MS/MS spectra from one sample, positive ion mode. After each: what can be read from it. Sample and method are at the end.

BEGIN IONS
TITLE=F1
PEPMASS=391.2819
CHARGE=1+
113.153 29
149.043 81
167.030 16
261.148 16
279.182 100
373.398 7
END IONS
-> Likely siloxane background ion. RT 39.2 min.

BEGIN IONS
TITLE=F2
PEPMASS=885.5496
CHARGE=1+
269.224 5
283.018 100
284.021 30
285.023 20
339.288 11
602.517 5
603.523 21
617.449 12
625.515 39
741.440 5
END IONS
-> Tentative composition C47H82O13P+. RT 46.6 min.

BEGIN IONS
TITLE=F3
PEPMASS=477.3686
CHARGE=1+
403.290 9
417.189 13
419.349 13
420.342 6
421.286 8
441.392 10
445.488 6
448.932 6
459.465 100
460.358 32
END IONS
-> Tentative composition C28H49N2O4+. Much of the strong signal is not assigned to this ion. RT 41.8 min.

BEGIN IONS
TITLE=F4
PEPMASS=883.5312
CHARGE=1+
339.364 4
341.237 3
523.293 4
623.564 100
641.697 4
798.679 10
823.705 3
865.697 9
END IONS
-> Likely the lipid PI 38:6 (C47H79O13P, [M+H]+). This scan alone may not settle the call. RT 42.1 min.

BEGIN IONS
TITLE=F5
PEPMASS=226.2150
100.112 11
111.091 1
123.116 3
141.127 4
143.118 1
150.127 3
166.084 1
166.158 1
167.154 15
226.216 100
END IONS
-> By mass alone: 167.154 C10H19N2+, 166.158 C11H20N+, 123.116 C9H15+, 100.112 C6H14N+. RT 43.1 min.

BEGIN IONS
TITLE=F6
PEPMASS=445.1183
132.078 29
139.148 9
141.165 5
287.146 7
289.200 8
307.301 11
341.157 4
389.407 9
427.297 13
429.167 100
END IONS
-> Likely siloxane background ion. This scan alone may not settle the call. RT 44.3 min.

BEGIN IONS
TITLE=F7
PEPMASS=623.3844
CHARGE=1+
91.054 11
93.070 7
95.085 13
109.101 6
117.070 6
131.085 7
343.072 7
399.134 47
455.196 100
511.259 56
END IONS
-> By mass alone: 131.085 C10H11+, 117.070 C9H9+, 109.101 C8H13+, 95.085 C7H11+, 93.070 C7H9+, 91.054 C7H7+. Formula candidates: C38H56O5P+ (score 0.08, explains 100%). RT 43.6 min.

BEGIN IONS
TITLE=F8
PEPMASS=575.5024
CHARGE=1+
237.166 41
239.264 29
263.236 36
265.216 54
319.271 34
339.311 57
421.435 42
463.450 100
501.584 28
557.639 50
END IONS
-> Tentative composition C37H67O4+. RT 45.2 min.

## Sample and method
Sample origin: Homo sapiens
Instrument: LTQ Orbitrap Velos
Preparation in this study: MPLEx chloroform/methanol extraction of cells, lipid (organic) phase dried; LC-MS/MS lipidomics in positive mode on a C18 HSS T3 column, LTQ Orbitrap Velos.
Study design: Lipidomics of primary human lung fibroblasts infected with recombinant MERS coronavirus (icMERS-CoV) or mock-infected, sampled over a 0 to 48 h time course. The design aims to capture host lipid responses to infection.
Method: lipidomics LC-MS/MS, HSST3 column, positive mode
Treatment: icMERS-CoV infection
Material: primary lung fibroblasts
Time: 48 h
Data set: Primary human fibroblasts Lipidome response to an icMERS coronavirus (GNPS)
